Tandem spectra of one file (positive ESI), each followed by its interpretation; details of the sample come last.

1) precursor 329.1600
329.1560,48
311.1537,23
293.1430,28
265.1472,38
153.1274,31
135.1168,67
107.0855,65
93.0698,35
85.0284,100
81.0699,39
Ion formula C16H25O7+; adduct and structure open. A better scan would help confirm this. (p = 0.96). Eluted at 157 s.
Peaks:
  81.0699 C6H9+
  85.0284 C4H5O2+
  93.0698 C7H9+
  107.0855 C8H11+
  135.1168 C10H15+
  153.1274 C10H17O+
  329.1560 C16H25O7+ (precursor)

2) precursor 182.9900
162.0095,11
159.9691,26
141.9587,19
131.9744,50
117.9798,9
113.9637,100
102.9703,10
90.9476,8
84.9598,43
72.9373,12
Reads as inorganic or metal-containing ion. (p = 0.80). Eluted at 155 s.

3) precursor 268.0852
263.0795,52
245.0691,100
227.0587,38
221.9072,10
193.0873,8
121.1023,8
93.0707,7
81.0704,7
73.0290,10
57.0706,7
Small ions: 93.0707 C7H9+, 81.0704 C6H9+, 73.0290 C3H5O2+, 57.0706 C4H9+. Eluted at 157 s.

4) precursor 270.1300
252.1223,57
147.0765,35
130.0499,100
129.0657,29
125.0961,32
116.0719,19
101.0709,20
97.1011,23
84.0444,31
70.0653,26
Ion formula probably C11H21NNaO5+. Another ion of the same compound would help confirm this. (p = 0.51). Eluted at 154 s.
Peaks:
  70.0653 C4H8N+
  84.0444 C4H6NO+
  97.1011 C7H13+
  125.0961 C8H13O+
  130.0499 C5H8NO3+

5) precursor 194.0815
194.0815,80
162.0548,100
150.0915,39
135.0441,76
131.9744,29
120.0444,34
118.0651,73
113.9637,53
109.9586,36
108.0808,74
Likely methyl 4-acetamidobenzoate, COC(=O)c1ccc(NC(C)=O)cc1 (C10H11NO3, [M+H]+). (p = 0.77). Eluted at 157 s.
Structure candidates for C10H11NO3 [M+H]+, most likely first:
  methyl 4-acetamidobenzoate, COC(=O)c1ccc(NC(C)=O)cc1, p=77%
  not listed, p=23%
Peaks:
  108.0808 C7H10N+ (loss of C3H2O3)
  118.0651 C8H8N+ (loss of C2H4O3)
  120.0444 C7H6NO+ (loss of C3H6O2)
  135.0441 C8H7O2+ (*c1ccc(C(=O)OC)cc1)
  150.0915 C9H12NO+ (loss of CO2)
  162.0548 C9H8NO2+ (loss of CH4O)
  194.0815 C10H12NO3+ (precursor)

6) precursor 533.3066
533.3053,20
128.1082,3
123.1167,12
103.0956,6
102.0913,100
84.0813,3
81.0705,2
Formula candidates: C25H45N2O10+ 0.14. Small ions: 123.1167 C9H15+. Eluted at 158 s.

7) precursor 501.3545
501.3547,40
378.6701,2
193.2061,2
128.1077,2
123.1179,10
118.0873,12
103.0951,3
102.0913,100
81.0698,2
Formula candidates: C26H49N2O7+ 0.09. Eluted at 157 s.

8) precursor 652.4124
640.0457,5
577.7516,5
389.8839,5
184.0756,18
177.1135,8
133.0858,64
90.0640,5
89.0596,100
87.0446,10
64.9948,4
Likely HO-PEG14-OH, OCCOCCOCCOCCOCCOCCOCCOCCOCCOCCOCCOCCOCCOCCO (C28H58O15, [M+NH4]+). Likely class: Organooxygen compounds. (p = 0.84). Eluted at 154 s.
Structure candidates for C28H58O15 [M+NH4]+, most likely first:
  HO-PEG14-OH, OCCOCCOCCOCCOCCOCCOCCOCCOCCOCCOCCOCCOCCOCCO, p=84%
  not listed, p=16%
Peaks:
  87.0446 C4H7O2+
  89.0596 C4H9O2+ (*CCOCCO)
  133.0858 C6H13O3+ (*CCOCCOCCO)
  184.0756 C12H10NO+

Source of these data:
Organism or sample type: Homo sapiens
MS platform: Q Exactive
Preparation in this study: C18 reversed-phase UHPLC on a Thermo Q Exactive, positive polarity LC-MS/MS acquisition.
Method: C18 RP-UHPLC, positive mode, Q Exactive
Material: blood plasma
Project: ONR HumanStudy
Repository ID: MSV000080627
